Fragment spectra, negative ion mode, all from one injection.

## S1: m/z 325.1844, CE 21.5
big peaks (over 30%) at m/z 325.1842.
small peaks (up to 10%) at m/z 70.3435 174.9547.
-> Ion formula C18H29O3S-; adduct and structure open. This scan alone may not settle the call. Elutes at 2.1 min.

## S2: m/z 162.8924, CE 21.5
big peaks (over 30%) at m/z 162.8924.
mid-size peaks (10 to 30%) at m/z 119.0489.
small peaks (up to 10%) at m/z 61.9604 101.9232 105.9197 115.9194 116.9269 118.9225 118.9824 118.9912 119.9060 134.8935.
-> Likely inorganic or metal-containing ion. The spectrum may be mixed. Elutes at 2.1 min.

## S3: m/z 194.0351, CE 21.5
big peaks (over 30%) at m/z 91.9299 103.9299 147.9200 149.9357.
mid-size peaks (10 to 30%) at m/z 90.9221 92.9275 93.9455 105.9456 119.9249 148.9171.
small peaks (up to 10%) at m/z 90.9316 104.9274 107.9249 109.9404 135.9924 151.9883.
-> Likely inorganic or metal-containing ion. The spectrum may be mixed. Elutes at 2.1 min.

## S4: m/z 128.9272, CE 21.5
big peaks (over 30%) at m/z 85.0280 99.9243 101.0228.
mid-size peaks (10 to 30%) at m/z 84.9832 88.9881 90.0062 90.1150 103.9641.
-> Likely inorganic or metal-containing ion. This scan alone may not settle the call. The spectrum may be mixed. Elutes at 2.1 min.

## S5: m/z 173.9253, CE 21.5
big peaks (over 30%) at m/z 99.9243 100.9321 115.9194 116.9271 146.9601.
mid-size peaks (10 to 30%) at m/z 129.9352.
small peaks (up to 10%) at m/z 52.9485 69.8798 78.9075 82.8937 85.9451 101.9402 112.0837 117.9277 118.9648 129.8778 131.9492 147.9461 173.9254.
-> Likely inorganic or metal-containing ion. Elutes at 2.1 min.

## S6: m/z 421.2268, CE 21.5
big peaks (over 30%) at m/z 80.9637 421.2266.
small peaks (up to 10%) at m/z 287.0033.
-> Tentative composition C20H37O7S-. Elutes at 2.1 min.

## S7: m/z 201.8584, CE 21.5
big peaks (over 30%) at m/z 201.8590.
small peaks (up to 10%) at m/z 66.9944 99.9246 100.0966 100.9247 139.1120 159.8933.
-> Likely inorganic or metal-containing ion. Elutes at 2.1 min.

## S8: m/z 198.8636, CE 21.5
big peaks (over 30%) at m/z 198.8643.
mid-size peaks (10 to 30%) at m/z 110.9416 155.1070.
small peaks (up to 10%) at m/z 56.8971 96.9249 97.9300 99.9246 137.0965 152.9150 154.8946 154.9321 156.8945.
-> Likely inorganic or metal-containing ion. The spectrum may be mixed. Elutes at 2.1 min.

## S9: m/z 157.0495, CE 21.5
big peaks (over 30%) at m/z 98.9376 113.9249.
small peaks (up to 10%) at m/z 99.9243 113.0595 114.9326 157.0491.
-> Likely inorganic or metal-containing ion. The spectrum may be mixed. Elutes at 2.1 min.

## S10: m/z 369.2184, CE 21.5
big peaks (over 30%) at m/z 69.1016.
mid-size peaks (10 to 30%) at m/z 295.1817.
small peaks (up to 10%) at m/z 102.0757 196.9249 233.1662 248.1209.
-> Tentative composition C22H29N2O3-. This scan alone may not settle the call. Much of the strong signal is not assigned to this ion. Elutes at 2.2 min.

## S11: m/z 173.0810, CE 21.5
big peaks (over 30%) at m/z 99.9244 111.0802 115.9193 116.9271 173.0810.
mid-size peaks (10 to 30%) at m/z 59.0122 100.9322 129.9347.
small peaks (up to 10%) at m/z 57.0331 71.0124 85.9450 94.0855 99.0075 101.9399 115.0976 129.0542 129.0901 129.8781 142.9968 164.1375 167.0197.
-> Likely inorganic or metal-containing ion. Elutes at 2.2 min.

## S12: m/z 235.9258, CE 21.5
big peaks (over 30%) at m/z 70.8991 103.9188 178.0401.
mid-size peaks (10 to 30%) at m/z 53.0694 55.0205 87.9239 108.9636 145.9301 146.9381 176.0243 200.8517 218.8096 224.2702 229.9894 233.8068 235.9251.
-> Likely inorganic or metal-containing ion. Elutes at 2.2 min.

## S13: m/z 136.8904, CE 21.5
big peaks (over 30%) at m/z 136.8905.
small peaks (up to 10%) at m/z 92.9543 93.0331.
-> Likely inorganic or metal-containing ion. This scan alone may not settle the call. Elutes at 2.2 min.

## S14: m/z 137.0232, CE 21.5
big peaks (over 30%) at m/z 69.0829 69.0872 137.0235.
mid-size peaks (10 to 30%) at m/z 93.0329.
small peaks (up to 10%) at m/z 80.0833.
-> Likely inorganic or metal-containing ion. This scan alone may not settle the call. The spectrum may be mixed. Elutes at 2.2 min.

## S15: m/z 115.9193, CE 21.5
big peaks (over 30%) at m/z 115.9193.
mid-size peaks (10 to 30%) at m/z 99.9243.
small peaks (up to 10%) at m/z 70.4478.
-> Likely inorganic or metal-containing ion. This scan alone may not settle the call. Elutes at 2.2 min.

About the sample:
Sample origin: Solanum lycopersicum
Mass spectrometer: Thermo Q Exactive Plus Orbitrap
Sample metadata: method: C30 reversed phase, negative mode; material: roots; extract: isopropanol/chloroform/methanol lipid extraction; strain: Moneymaker; treatment: hypoxia (48 h waterlogging); chromatography: Reversed phase; Thermo Accucore C30 (150 x 2.1mm,2.6um)
Project: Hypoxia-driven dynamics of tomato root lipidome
